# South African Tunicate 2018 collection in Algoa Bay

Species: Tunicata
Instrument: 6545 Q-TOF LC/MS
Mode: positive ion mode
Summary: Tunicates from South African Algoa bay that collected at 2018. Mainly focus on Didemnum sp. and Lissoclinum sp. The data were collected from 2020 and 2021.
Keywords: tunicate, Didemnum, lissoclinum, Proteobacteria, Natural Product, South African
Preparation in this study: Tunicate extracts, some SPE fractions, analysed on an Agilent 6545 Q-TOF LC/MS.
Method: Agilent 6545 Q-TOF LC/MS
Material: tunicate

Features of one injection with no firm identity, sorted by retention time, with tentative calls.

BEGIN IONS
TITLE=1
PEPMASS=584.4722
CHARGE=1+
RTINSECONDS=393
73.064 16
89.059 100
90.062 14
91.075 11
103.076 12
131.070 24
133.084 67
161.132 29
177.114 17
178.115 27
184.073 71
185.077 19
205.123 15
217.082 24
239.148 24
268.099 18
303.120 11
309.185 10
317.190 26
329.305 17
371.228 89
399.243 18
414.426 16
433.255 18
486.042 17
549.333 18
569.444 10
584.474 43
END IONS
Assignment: Small ions: 161.132 C12H17+, 103.076 C5H11O2+, 91.075 C4H11O2+, 89.059 C4H9O2+.

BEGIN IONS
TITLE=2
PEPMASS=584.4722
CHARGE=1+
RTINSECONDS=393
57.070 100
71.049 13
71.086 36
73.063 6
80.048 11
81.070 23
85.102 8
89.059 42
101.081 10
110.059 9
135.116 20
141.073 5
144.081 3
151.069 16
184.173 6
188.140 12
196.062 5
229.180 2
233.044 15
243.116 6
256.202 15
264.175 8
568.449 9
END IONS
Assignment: [M+NH4]+ of C30H62O9; probably CCCCCCCCCCCCCCOCCOCCOCCOCCOCCOCCOCCOCCO or a near isomer.
Annotated peaks: m/z 57.070 C4H9+; m/z 71.049 C4H7O+; m/z 71.086 C5H11+; m/z 81.070 C6H9+; m/z 85.102 C6H13+; m/z 89.059 C4H9O2+; m/z 135.116 C10H15+
Structure candidates for C30H62O9 [M+NH4]+, most likely first: CCCCCCCCCCCCCCOCCOCCOCCOCCOCCOCCOCCOCCO 0.72; other 0.28

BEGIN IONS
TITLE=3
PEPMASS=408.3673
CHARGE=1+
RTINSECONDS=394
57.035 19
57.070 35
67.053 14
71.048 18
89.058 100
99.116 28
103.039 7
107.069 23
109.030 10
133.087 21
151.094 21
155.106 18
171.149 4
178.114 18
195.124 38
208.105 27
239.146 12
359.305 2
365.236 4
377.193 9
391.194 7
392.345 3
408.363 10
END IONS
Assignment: Composition C22H50NO5+; not identified further. A better scan would help confirm this.

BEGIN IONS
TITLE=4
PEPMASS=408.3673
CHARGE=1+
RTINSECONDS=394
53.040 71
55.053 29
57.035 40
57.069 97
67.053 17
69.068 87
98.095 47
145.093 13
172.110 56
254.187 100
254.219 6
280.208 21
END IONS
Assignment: Composition C22H50NO5+; not identified further. A better scan would help confirm this.

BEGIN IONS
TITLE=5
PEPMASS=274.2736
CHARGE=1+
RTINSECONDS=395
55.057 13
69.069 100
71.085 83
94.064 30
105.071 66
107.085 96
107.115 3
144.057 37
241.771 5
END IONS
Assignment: Tentative composition C16H36NO2+.
Annotated peaks: m/z 69.069 C5H9+; m/z 71.085 C5H11+; m/z 107.085 C8H11+
Structure candidates for C16H32O2 [M+NH4]+, most likely first: tetradecan-5-yl acetate, CCCCCCCCCC(CCCC)OC(C)=O 0.08; 1,1-diethoxycyclododecane, CCOC1(OCC)CCCCCCCCCCC1 0.04; other 0.88

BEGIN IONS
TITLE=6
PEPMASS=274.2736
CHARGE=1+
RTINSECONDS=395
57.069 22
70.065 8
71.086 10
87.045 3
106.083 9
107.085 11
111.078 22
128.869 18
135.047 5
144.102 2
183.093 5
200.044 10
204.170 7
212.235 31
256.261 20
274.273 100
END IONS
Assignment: C16H36NO2+; most likely C16H35NO2 as [M+H]+. No structure assigned.

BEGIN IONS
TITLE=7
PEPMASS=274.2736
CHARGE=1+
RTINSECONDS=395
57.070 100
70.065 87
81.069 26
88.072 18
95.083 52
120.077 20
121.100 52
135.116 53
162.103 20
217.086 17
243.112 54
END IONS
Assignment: C16H36NO2+; most likely C16H35NO2 as [M+H]+. No structure assigned. Class: Fatty Acyls.
Annotated peaks: m/z 57.070 C4H9+; m/z 70.065 C4H8N+; m/z 81.069 C6H9+; m/z 135.116 C10H15+
Structure candidates, most likely first: Lauryldiethanolamine, CCCCCCCCCCCCN(CCO)CCO as [M+H]+ 0.30; Ethyl myristate, CCCCCCCCCCCCCC(=O)OCC as [M+NH4]+ 0.09; Hexyl decanoate, CCCCCCCCCC(=O)OCCCCCC as [M+NH4]+ 0.03; Methyl pentadecanoate, CCCCCCCCCCCCCCC(=O)OC as [M+NH4]+ 0.03; other 0.55

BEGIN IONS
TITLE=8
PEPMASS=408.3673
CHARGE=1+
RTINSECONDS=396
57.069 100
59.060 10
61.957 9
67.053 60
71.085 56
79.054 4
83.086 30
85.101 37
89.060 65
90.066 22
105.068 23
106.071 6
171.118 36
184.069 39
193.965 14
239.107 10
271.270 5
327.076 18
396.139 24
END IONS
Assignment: Tentatively 2-[2-[2-(2-tetradecoxyethoxy)ethoxy]ethoxy]ethanol, CCCCCCCCCCCCCCOCCOCCOCCOCCO or a related isomer (C22H46O5, [M+NH4]+). Class: Organooxygen compounds. A better scan would help confirm this.
Annotated peaks: m/z 57.069 C4H9+; m/z 71.085 C5H11+; m/z 83.086 C6H11+; m/z 85.101 C6H13+
Structure candidates for C22H46O5 [M+NH4]+, most likely first: 2-[2-[2-(2-tetradecoxyethoxy)ethoxy]ethoxy]ethanol, CCCCCCCCCCCCCCOCCOCCOCCOCCO 0.58; other 0.42
